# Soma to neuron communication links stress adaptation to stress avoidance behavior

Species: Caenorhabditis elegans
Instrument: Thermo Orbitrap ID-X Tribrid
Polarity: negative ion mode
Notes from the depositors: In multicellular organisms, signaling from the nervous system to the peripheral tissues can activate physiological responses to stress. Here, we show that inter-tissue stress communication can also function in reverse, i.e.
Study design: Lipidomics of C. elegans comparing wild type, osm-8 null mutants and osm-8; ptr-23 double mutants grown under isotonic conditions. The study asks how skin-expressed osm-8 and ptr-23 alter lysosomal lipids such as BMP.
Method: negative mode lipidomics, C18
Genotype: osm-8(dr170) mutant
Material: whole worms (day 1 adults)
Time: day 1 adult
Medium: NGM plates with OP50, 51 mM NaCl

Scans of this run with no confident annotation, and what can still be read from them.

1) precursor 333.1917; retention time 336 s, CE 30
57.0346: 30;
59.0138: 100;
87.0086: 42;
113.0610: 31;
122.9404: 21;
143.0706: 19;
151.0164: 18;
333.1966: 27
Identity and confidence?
The ion is C16H29O7-. A better scan would help confirm this. (p = 0.96) The spectrum may be mixed.
Peaks:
57.0346: C3H5O-
59.0138: C2H3O2-
87.0086: C3H3O3-
113.0610: C6H9O2-
143.0706: C7H11O3-

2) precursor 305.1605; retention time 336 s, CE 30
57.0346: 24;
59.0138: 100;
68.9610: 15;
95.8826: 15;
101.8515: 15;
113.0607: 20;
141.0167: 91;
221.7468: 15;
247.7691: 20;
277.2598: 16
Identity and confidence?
The ion is C14H25O7-. Another ion of the same compound would help confirm this. Some main peaks are unassigned, so the spectrum may be mixed. The spectrum may be mixed.

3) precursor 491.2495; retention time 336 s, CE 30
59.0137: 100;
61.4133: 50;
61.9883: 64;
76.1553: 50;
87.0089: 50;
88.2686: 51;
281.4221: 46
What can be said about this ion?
Tentative composition C23H39O11-. Another ion of the same compound would help confirm this. Some main peaks are unassigned, so the spectrum may be mixed. The spectrum may be mixed.

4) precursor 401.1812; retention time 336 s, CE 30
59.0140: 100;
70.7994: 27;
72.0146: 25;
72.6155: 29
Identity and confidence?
Tentative composition C19H29O9-. A better scan would help confirm this. (p = 0.88) The spectrum may be mixed.
Peaks:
59.0140: C2H3O2-

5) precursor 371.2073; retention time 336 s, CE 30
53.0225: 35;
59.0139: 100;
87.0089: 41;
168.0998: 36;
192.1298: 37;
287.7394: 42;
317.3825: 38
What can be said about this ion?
The ion is C19H31O7-. A better scan would help confirm this. Some main peaks are unassigned, so the spectrum may be mixed. The spectrum may be mixed.

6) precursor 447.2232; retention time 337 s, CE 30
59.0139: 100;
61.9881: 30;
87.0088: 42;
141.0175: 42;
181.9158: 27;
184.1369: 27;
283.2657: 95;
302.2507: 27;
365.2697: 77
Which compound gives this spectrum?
Tentative composition C21H35O10-. A better scan would help confirm this. The spectrum may be mixed.

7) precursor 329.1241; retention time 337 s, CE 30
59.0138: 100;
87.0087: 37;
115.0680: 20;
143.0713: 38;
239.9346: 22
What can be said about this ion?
Tentative composition C15H21O8-. A better scan would help confirm this. (p = 0.81) The spectrum may be mixed.
Peaks:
59.0138: C2H3O2-
87.0087: C3H3O3-
143.0713: C7H11O3-

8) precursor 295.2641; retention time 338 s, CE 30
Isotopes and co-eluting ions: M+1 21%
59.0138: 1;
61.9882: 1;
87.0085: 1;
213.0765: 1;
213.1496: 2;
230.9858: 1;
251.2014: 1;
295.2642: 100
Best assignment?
The ion is C19H35O2-.

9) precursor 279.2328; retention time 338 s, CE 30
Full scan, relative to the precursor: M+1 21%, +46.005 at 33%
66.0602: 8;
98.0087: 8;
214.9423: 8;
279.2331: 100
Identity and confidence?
Tentative composition C18H31O2-. A better scan would help confirm this.

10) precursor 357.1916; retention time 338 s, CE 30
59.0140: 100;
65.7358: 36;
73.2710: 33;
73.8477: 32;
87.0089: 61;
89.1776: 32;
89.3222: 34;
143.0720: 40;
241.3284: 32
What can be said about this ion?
The ion is C18H29O7-. (p = 0.99) The spectrum may be mixed.
Peaks:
59.0140: C2H3O2-
87.0089: C3H3O3-
143.0720: C7H11O3-

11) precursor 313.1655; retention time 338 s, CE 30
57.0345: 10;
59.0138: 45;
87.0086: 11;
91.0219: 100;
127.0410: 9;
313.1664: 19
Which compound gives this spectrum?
Tentative composition C16H25O6-. A better scan would help confirm this. The spectrum may be mixed.

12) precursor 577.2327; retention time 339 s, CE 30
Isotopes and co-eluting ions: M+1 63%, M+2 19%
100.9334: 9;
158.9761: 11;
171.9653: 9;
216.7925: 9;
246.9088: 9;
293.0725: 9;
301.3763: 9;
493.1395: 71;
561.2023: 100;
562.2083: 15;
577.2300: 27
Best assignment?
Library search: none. Formula candidates: C26H41O12S- 0.25.

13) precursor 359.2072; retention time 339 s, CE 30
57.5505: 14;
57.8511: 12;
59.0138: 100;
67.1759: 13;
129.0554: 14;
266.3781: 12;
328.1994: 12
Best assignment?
The ion is C18H31O7-. (p = 0.93) The spectrum may be mixed.
Peaks:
59.0138: C2H3O2-
129.0554: C6H9O3-

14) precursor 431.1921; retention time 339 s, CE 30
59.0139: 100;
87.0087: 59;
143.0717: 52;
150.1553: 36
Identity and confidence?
Tentative composition C20H31O10-. (p = 0.64) The spectrum may be mixed.
Peaks:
59.0139: C2H3O2-
87.0087: C3H3O3-
143.0717: C7H11O3-

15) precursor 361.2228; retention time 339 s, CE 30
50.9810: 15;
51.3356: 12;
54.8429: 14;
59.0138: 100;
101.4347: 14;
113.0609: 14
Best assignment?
Tentative composition C18H33O7-. (p = 0.85) The spectrum may be mixed.
Peaks:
59.0138: C2H3O2-
113.0609: C6H9O2-

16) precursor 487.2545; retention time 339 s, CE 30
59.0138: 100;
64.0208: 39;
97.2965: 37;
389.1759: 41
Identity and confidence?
Tentative composition C24H39O10-. A better scan would help confirm this. Some main peaks are unassigned, so the spectrum may be mixed. The spectrum may be mixed.

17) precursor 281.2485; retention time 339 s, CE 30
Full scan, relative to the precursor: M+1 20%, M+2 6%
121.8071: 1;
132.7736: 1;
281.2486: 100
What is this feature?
Tentative composition C18H33O2-. A better scan would help confirm this.

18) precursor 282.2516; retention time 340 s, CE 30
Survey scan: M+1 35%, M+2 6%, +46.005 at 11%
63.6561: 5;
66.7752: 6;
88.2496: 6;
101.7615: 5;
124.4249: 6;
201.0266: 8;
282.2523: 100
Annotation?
Tentative composition C18H33O2-. The selected precursor is its M+1 isotope peak.

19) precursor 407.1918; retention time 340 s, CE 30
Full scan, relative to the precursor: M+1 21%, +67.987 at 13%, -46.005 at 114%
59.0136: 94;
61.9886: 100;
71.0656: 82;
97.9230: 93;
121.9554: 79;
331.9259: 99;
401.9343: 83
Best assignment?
Tentative composition C18H31O10-. A better scan would help confirm this. Some main peaks are unassigned, so the spectrum may be mixed.

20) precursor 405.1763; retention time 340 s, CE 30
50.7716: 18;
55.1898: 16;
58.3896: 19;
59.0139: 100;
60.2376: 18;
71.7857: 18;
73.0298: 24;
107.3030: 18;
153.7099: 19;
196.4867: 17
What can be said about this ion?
The ion is C18H29O10-. Some main peaks are unassigned, so the spectrum may be mixed. The spectrum may be mixed.

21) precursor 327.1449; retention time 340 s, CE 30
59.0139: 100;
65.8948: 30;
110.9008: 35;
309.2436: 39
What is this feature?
The ion is C16H23O7-. A better scan would help confirm this. The spectrum may be mixed.

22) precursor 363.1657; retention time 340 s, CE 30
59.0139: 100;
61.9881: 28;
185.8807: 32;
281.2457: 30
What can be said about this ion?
The ion is C16H27O9-. A better scan would help confirm this. (p = 0.95) The spectrum may be mixed.
Peaks:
59.0139: C2H3O2-
